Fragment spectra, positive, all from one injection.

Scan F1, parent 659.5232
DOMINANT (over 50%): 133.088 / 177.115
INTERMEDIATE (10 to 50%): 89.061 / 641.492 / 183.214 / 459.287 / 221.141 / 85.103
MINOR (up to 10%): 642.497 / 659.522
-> Tentative formulas, best first: C36H71N2O8+, score 0.23. Fragments with one fitting formula: 89.061 C4H9O2+, 85.103 C6H13+. Commonly read as 89.061 (polyethylene glycol unit), though other structures fit. RT 7.6 min.

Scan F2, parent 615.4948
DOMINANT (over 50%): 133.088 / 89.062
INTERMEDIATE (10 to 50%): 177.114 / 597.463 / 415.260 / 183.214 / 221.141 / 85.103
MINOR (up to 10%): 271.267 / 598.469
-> Tentative formulas, best first: C34H67N2O7+, score 0.70. Under C34H67N2O7+: assigned ions: 271.267 C17H35O2+, 85.103 C6H13+. RT 7.6 min.

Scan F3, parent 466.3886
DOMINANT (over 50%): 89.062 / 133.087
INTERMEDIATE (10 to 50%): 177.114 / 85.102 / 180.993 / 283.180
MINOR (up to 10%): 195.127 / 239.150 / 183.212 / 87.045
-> Fragments with one fitting formula: 89.062 C4H9O2+, 87.045 C4H7O2+, 85.102 C6H13+. Commonly read as 89.062 (polyethylene glycol unit), though other structures fit. RT 7.6 min.

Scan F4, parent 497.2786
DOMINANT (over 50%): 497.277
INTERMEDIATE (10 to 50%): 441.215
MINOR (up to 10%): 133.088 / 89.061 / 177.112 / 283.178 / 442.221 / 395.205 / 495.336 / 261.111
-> Best ion formula, uncertain: C24H42NaO9+. A better scan would help confirm this. RT 7.7 min.
Annotated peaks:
  m/z 497.277 C24H42NaO9+ precursor
  m/z 441.215 C20H34NaO9+ loss of C4H8
  m/z 283.178 C12H27O7+
  m/z 177.112 C8H17O4+
  m/z 133.088 C6H13O3+
  m/z 89.061 C4H9O2+

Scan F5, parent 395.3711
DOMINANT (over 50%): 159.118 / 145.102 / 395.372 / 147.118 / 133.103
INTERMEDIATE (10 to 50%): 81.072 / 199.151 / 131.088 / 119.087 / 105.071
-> Likely formula C29H50O2 ([M+H-2H2O]+, ion C29H47+). Class: Steroids and steroid derivatives. RT 7.8 min.
Annotated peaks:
  m/z 395.372 C29H47+ precursor
  m/z 199.151 C15H19+ loss of C14H28
  m/z 159.118 C12H15+
  m/z 147.118 C11H15+
  m/z 145.102 C11H13+
  m/z 133.103 C10H13+
  m/z 131.088 C10H11+
  m/z 119.087 C9H11+
  m/z 105.071 C8H9+
  m/z 81.072 C6H9+

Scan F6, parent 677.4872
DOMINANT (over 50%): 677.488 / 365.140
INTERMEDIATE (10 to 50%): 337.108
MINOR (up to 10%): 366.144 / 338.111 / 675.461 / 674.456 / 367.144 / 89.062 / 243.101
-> Best ion formula, uncertain: C34H70NaO11+. This ion alone may not settle the call. RT 7.8 min.

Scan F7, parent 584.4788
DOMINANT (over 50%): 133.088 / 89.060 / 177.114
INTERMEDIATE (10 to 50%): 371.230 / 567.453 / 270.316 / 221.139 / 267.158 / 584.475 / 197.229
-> Tentatively CCCCCCCCCCCCCCOCCOCCOCCOCCOCCOCCOCCOCCO or a related isomer (C30H62O9, [M+NH4]+). A better scan would help confirm this. RT 7.9 min.
Annotated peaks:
  m/z 584.475 C30H66NO9+ precursor
  m/z 567.453 C30H63O9+ loss of NH3
  m/z 371.230 C16H35O9+
  m/z 270.316 C18H40N+
  m/z 267.158 C15H23O4+
  m/z 221.139 C10H21O5+
  m/z 197.229 C14H29+
  m/z 177.114 C8H17O4+
  m/z 133.088 C6H13O3+
  m/z 89.060 C4H9O2+
Structure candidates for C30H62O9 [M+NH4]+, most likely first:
  CCCCCCCCCCCCCCOCCOCCOCCOCCOCCOCCOCCOCCO (0.54)
  none of these (0.46)

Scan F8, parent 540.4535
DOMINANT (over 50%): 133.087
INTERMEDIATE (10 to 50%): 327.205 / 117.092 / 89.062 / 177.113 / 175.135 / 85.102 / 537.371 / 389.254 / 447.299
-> Best ion formula, uncertain: C28H62NO8+. A better scan would help confirm this. RT 7.9 min.
Annotated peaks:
  m/z 327.205 C14H31O8+
  m/z 117.092 C6H13O2+
  m/z 85.102 C6H13+

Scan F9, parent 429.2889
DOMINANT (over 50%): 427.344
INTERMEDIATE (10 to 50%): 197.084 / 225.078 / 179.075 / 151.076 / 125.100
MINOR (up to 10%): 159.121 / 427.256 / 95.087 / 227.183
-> Best ion formula, uncertain: C23H41O7+. A better scan would help confirm this. Much of the strong signal is not assigned to this ion. RT 7.9 min.

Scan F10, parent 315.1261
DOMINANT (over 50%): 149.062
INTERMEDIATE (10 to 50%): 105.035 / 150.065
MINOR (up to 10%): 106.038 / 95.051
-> [M+H]+ of C18H18O5; probably Diethylene glycol dibenzoate, O=C(OCCOCCOC(=O)c1ccccc1)c1ccccc1 or a near isomer. RT 7.9 min.
Annotated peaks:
  m/z 149.062 C9H9O2+ loss of C9H10O3
  m/z 105.035 C7H5O+
Structure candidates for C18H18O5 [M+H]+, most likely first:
  Diethylene glycol dibenzoate, O=C(OCCOCCOC(=O)c1ccccc1)c1ccccc1 (0.45)
  none of these (0.55)

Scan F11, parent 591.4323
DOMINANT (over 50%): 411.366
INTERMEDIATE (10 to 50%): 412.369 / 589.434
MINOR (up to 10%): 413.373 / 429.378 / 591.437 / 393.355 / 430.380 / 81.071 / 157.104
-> Best ion formula, uncertain: C35H59O7+. A better scan would help confirm this. RT 8.0 min.
Annotated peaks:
  m/z 429.378 C29H49O2+ loss of C6H10O5
  m/z 411.366 C29H47O+ loss of C6H12O6
Structure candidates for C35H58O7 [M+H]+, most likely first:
  CCC(CCC(C)C1CCC2C3C(=O)C=C4CC(OC5OC(CO)C(O)C(O)C5O)CCC4(C)C3CCC12C)C(C)C (0.18)
  none of these (0.82)

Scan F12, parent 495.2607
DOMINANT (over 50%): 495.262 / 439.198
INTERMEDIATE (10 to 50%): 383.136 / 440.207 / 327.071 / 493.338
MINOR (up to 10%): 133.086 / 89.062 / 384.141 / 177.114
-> Tentative formulas, best first: C26H39O9+, score 0.16. Neutral losses: C4H8 to 439.198. Fragments with one fitting formula: 89.062 C4H9O2+. RT 8.0 min.

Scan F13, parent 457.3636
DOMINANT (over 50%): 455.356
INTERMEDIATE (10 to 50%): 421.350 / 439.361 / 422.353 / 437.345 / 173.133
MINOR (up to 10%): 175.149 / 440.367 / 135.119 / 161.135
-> Best ion formula, uncertain: C30H47O3+. What was isolated is the M+2 isotope of that ion. RT 8.1 min.

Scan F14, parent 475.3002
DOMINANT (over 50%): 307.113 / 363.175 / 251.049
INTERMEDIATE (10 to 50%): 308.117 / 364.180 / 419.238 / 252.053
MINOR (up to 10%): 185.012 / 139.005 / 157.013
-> Likely formula C28H43O4P ([M+H]+, ion C28H44O4P+). Class: Organic phosphoric acids and derivatives. RT 8.1 min.
Annotated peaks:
  m/z 419.238 C24H36O4P+ loss of C4H8
  m/z 363.175 C20H28O4P+ loss of C8H16
  m/z 307.113 C16H20O4P+ loss of C12H24
Structure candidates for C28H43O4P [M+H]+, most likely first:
  bis(2,4-ditert-butylphenyl) hydrogen phosphate, CC(C)(C)c1ccc(OP(=O)(O)Oc2ccc(C(C)(C)C)cc2C(C)(C)C)c(C(C)(C)C)c1 (0.30)
  bis(2,6-ditert-butylphenyl) hydrogen phosphate, CC(C)(C)c1cccc(C(C)(C)C)c1OP(=O)(O)Oc1c(C(C)(C)C)cccc1C(C)(C)C (0.07)
  CC(C)(C)CC(C)(C)c1ccc(OP(=O)(O)Oc2ccc(C(C)(C)CC(C)(C)C)cc2)cc1 (0.04)
  bis(3,5-ditert-butylphenyl) hydrogen phosphate, CC(C)(C)c1cc(OP(=O)(O)Oc2cc(C(C)(C)C)cc(C(C)(C)C)c2)cc(C(C)(C)C)c1 (0.03)
  none of these (0.56)

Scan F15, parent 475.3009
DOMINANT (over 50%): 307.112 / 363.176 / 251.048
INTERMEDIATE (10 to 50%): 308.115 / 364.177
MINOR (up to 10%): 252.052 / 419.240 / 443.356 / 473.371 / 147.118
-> Likely formula C28H43O4P ([M+H]+, ion C28H44O4P+). Class: Organic phosphoric acids and derivatives. RT 8.2 min.
Annotated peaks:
  m/z 419.240 C24H36O4P+ loss of C4H8
  m/z 363.176 C20H28O4P+ loss of C8H16
  m/z 307.112 C16H20O4P+ loss of C12H24
Structure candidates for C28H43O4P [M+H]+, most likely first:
  bis(2,4-ditert-butylphenyl) hydrogen phosphate, CC(C)(C)c1ccc(OP(=O)(O)Oc2ccc(C(C)(C)C)cc2C(C)(C)C)c(C(C)(C)C)c1 (0.30)
  bis(2,6-ditert-butylphenyl) hydrogen phosphate, CC(C)(C)c1cccc(C(C)(C)C)c1OP(=O)(O)Oc1c(C(C)(C)C)cccc1C(C)(C)C (0.07)
  CC(C)(C)CC(C)(C)c1ccc(OP(=O)(O)Oc2ccc(C(C)(C)CC(C)(C)C)cc2)cc1 (0.04)
  bis(3,5-ditert-butylphenyl) hydrogen phosphate, CC(C)(C)c1cc(OP(=O)(O)Oc2cc(C(C)(C)C)cc(C(C)(C)C)c2)cc(C(C)(C)C)c1 (0.03)
  none of these (0.56)

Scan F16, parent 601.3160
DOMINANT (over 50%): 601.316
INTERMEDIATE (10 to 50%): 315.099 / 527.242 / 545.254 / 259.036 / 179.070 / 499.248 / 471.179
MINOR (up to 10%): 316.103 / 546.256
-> Likely formula C28H51O10P ([M+Na]+, ion C28H51NaO10P+). A better scan would help confirm this. RT 8.2 min.
Annotated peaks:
  m/z 601.316 C28H51NaO10P+ precursor
  m/z 545.254 C24H43NaO10P+ loss of C4H8
  m/z 527.242 C24H41NaO9P+ loss of C4H10O
  m/z 471.179 C20H33NaO9P+ loss of C8H18O

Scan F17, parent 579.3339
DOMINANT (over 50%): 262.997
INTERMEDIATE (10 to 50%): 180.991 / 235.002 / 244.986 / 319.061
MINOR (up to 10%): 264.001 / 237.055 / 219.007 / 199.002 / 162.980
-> Best ion formula, uncertain: C28H52O10P+. A better scan would help confirm this. RT 8.3 min.

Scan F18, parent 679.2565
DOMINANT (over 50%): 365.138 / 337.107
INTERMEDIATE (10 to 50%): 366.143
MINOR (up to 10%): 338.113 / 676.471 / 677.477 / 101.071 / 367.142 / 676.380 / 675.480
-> Tentative formulas, best first: C40H39O10+, score 0.20. RT 8.3 min.

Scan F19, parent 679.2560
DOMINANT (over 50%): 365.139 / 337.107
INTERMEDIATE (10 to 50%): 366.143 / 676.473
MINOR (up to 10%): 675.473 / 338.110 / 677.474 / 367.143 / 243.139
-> Tentative formulas, best first: C40H39O10+, score 0.14; C33H43O15+, score 0.08. RT 8.3 min.

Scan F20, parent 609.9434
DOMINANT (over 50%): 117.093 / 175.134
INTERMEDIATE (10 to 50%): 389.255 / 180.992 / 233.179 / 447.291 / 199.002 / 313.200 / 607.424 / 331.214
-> Fragments with one fitting formula: 117.093 C6H13O2+. RT 8.4 min.

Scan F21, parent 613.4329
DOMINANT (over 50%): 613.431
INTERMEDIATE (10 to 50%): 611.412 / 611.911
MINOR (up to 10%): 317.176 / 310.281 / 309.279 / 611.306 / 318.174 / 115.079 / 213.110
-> The ion is C32H62NaO9+. This ion alone may not settle the call. RT 8.6 min.

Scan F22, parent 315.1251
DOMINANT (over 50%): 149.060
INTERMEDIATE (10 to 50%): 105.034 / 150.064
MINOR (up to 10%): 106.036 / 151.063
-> [M+H]+ of C18H18O5; probably Diethylene glycol dibenzoate, O=C(OCCOCCOC(=O)c1ccccc1)c1ccccc1 or a near isomer. RT 8.6 min.
Annotated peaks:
  m/z 149.060 C9H9O2+ loss of C9H10O3
  m/z 105.034 C7H5O+
Structure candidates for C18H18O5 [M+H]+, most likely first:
  Diethylene glycol dibenzoate, O=C(OCCOCCOC(=O)c1ccccc1)c1ccccc1 (0.45)
  none of these (0.55)

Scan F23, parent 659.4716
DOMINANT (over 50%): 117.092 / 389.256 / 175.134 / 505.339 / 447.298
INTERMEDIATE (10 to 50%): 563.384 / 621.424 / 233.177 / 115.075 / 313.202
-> Not annotated. RT 8.8 min.

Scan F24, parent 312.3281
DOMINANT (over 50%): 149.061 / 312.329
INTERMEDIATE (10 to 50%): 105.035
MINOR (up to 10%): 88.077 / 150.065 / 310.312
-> The ion is C20H42NO+. A better scan would help confirm this. RT 8.9 min.

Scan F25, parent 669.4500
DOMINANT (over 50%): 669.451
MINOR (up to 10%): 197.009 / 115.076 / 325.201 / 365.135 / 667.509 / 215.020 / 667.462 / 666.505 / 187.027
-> Best ion formula, uncertain: C35H67NaO8P+. This ion alone may not settle the call. RT 9.0 min.

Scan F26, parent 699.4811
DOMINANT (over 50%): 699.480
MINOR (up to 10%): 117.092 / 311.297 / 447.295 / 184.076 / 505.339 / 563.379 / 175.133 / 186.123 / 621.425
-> Best ion formula, uncertain: C38H69NO8P+. What was isolated is the M+1 isotope of that ion. RT 9.0 min.

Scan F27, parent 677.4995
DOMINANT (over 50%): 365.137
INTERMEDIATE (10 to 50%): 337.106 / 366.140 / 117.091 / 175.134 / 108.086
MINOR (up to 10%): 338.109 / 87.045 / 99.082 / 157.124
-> Best ion formula, uncertain: C37H70N2NaO7+. A better scan would help confirm this. RT 9.0 min.

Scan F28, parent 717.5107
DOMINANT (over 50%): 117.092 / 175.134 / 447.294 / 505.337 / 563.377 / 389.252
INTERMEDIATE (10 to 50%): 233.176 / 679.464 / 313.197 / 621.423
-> Tentative formulas, best first: C46H69O6+, score 0.15. RT 9.2 min.

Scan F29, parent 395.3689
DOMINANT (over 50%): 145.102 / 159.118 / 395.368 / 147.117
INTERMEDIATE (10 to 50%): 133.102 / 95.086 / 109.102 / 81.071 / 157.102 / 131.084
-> Best ion formula, uncertain: C29H47+. Class: Steroids and steroid derivatives. RT 9.3 min.
Annotated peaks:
  m/z 395.368 C29H47+ precursor
  m/z 159.118 C12H15+
  m/z 157.102 C12H13+
  m/z 147.117 C11H15+
  m/z 145.102 C11H13+
  m/z 133.102 C10H13+
  m/z 131.084 C10H11+
  m/z 109.102 C8H13+
  m/z 95.086 C7H11+
  m/z 81.071 C6H9+
Structure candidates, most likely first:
  Ikshusterol, CCC(CCC(C)C1CCC2C3C(O)C=C4CC(O)CCC4(C)C3CCC12C)C(C)C as [M+H-2H2O]+ (0.19)
  Stigmast-4-ene-3,6-diol, CCC(CCC(C)C1CCC2C3CC(O)C4=CC(O)CCC4(C)C3CCC12C)C(C)C as [M+H-2H2O]+ (0.04)
  CCC(CCC(C)C1CCC2C3C=CC4=CC=CCC4(C)C3CCC12C)C(C)C as [M+H]+ (0.04)
  none of these (0.73)

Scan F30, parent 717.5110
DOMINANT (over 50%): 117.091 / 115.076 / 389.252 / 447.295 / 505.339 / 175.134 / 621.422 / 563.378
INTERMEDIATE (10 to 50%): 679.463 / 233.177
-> Unknown. RT 9.3 min.

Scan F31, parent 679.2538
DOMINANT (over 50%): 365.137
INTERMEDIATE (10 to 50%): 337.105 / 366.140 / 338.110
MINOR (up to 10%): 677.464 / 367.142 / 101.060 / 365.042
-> Tentative formulas, best first: C40H39O10+, score 0.12. RT 9.4 min.

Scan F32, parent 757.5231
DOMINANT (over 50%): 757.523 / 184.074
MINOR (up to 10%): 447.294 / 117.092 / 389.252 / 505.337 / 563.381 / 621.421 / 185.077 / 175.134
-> Best ion formula, uncertain: C42H75N2NaO6P+. This ion alone may not settle the call. RT 9.4 min.
Annotated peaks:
  m/z 757.523 C42H75N2NaO6P+ precursor
  m/z 117.092 C6H13O2+

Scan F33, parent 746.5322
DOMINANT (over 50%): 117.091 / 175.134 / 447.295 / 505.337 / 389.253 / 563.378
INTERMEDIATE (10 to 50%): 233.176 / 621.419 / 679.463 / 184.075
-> Tentative formulas, best first: C40H77NO9P+, score 0.34. RT 9.4 min.

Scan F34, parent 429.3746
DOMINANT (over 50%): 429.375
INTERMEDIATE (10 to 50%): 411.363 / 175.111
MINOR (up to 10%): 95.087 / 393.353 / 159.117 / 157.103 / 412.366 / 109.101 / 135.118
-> Tentatively CCC(CCC(C)C1CCC2C3C(=O)C=C4CC(O)CCC4(C)C3CCC12C)C(C)C or a related isomer (C29H48O2, [M+H]+). Class: Steroids and steroid derivatives. RT 9.4 min.
Annotated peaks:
  m/z 429.375 C29H49O2+ precursor
  m/z 411.363 C29H47O+ loss of H2O
  m/z 393.353 C29H45+ loss of 2 H2O
  m/z 175.111 C12H15O+
  m/z 159.117 C12H15+
  m/z 157.103 C12H13+
  m/z 135.118 C10H15+
  m/z 109.101 C8H13+
  m/z 95.087 C7H11+
Structure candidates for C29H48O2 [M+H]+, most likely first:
  CCC(CCC(C)C1CCC2C3C(=O)C=C4CC(O)CCC4(C)C3CCC12C)C(C)C (0.24)
  6alpha-hydroxystigmast-4-en-3-one, CCC(CCC(C)C1CCC2C3CC(O)C4=CC(=O)CCC4(C)C3CCC12C)C(C)C (0.10)
  CCC(CCC(C)C1CCC2C3C(C=O)=C4CC(O)CCC4(C)C3CCC12C)C(C)C (0.05)
  none of these (0.61)

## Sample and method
Sample origin: Homo sapiens
Mass spectrometer: maXis
Preparation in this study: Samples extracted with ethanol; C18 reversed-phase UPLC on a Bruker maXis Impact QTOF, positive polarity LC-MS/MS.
Material: feces
Clinical group: healthy late preterm infant
Method: C18 RP-UPLC maXis Impact positive mode
Keywords: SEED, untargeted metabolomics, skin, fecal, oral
